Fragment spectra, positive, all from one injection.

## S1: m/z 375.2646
[98.0612, int 68 | 135.0437, int 999 | 136.0465, int 81 | 208.1694, int 131 "C13H22NO+" | 229.1219, int 89 "C15H17O2+" | 330.2063, int 960 "C20H28NO3+" | 331.2083, int 136]
-> Ion C22H35N2O3+, likely [M+H]+ of C22H34N2O3; structure open. Likely class: Benzodioxoles. (p = 0.77). Observed at 418 s.

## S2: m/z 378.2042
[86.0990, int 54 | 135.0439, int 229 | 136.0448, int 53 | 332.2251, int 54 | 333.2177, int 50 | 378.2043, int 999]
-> Tentatively Pipercide, CC(C)CNC(=O)C=CC=CCCCCC=Cc1ccc2c(c1)OCO2 or a related isomer (C22H29NO3, [M+Na]+). Likely class: Benzodioxoles. Another ion of the same compound would help confirm this. (p = 0.52). Observed at 427 s.

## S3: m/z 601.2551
[86.0971, int 74 "C5H12N+" | 112.0754, int 333 "C6H10NO+" | 149.0228, int 999 "C8H5O3+" | 150.0265, int 90 | 201.0548, int 327 "C12H9O3+" | 202.0576, int 54 | 225.0536, int 55 "C14H9O3+" | 253.0485, int 52 "C15H9O4+" | 281.0437, int 49 "C16H9O5+" | 286.1438, int 303 "C17H20NO3+" | 287.1473, int 98 | 357.0774, int 59 | 359.0907, int 80 "C22H15O5+" | 364.1891, int 340 "C23H26NO3+" | 365.1899, int 59 | 366.1339, int 294 "C21H20NO5+" | 367.1401, int 77 | 368.1139, int 55 | 375.0854, int 122 "C22H15O6+" | 376.0865, int 46 | 385.0713, int 149 "C23H13O6+" | 387.0868, int 82 "C23H15O6+" | 394.1283, int 157 "C22H20NO6+" | 403.0811, int 241 "C23H15O7+" | 404.0855, int 72 | 431.0763, int 133 "C24H15O8+" | 470.1617, int 132 "C31H22N2O3+•" | 488.1708, int 348 "C28H26NO7+" | 489.1737, int 146 | 498.1559, int 176 "C29H24NO7+" | 499.1555, int 47 | 516.1656, int 537 "C29H26NO8+" | 517.1710, int 181 | 601.2546, int 228 "C34H37N2O8+ (precursor)"]
-> Best ion formula, uncertain: C34H37N2O8+. (p = 0.70). Observed at 430 s.

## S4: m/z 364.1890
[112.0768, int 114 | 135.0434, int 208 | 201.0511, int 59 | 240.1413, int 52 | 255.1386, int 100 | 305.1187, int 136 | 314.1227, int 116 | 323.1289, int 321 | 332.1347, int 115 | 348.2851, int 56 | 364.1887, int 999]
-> Ion formula C21H27NNaO3+; adduct and structure open. Another ion of the same compound would help confirm this. Observed at 432 s.

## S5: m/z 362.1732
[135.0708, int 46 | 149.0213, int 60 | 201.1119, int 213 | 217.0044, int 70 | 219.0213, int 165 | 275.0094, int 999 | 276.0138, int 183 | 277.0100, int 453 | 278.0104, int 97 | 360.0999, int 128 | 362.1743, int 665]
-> Ion formula C21H25NNaO3+; adduct and structure open. Another ion of the same compound would help confirm this. Much of the strong signal is not assigned to this ion. Observed at 423 s.

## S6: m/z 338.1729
[149.0950, int 22 "C10H13O+" | 157.0652, int 46 "C11H9O+" | 166.1217, int 25 "C10H16NO+" | 185.0595, int 23 "C12H9O2+" | 187.0756, int 152 "C12H11O2+" | 211.0765, int 23 | 338.1728, int 999 "C19H25NNaO3+ (precursor)"]
-> Best ion formula, uncertain: C19H25NNaO3+. (p = 0.72). Observed at 400 s.

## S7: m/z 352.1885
[126.0907, int 83 "C7H12NO+" | 131.0488, int 60 "C9H7O+" | 133.0996, int 61 | 135.0436, int 999 | 135.1165, int 77 "C10H15+" | 151.0745, int 265 "C9H11O2+" | 161.0597, int 56 "C10H9O2+" | 173.0601, int 74 "C11H9O2+" | 189.0909, int 43 "C12H13O2+" | 215.1054, int 52 "C14H15O2+" | 255.1380, int 112 "C17H19O2+" | 352.1889, int 392 "C20H27NNaO3+ (precursor)"]
-> Best ion formula, uncertain: C20H27NNaO3+. (p = 0.54). Observed at 416 s.

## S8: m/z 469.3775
[246.1829, int 999 "C14H25NNaO+" | 247.1858, int 206 | 264.1940, int 149 "C14H27NNaO2+"]
-> Best ion formula, uncertain: C28H50N2NaO2+. (p = 0.86). Observed at 410 s.

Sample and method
Source given for the study: food metagenome
Acquired on: maXis
Preparation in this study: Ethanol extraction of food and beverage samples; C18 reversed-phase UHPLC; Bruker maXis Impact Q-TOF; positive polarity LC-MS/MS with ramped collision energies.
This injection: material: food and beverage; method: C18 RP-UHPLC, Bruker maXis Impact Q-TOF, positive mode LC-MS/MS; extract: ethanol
Study: Global Foodomics dataset 3500
Tags: food
